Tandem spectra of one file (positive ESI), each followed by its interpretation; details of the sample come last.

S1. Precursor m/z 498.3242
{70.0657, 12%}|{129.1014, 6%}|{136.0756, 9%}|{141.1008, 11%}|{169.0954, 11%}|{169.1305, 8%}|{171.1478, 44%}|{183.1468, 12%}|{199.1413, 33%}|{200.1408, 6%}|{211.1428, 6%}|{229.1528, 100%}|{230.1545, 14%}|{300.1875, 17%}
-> Small ions: 136.0756 C8H10NO+. No confident formula. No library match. Retention 222 s.

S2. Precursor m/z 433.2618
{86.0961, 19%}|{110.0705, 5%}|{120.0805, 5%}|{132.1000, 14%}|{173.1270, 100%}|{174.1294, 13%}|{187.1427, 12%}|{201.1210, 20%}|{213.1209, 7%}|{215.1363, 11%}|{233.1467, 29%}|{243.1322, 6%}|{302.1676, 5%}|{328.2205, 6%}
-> Small ions: 120.0805 C8H10N+, 86.0961 C5H12N+. No confident formula. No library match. Retention 223 s.

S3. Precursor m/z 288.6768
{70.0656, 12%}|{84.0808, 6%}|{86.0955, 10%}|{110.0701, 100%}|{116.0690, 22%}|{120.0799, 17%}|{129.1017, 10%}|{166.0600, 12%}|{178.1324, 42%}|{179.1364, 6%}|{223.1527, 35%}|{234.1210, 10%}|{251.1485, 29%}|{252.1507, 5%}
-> Small ions: 84.0808 C5H10N+. No confident formula. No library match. Retention 224 s.

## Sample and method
Source given for the study: food fermentation metagenome
Instrument: maXis
Preparation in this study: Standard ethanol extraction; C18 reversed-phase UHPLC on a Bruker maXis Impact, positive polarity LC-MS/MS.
Sample metadata: extract: ethanol; method: C18 RP-UHPLC, positive, maXis Impact; food category: Cheese_goat_semi_hard_or_soft; material: natural cheese
Data set: GFOP - Food - Plate7 cheese
Keywords: Global FoodOmics Food cheese untargeted
Repository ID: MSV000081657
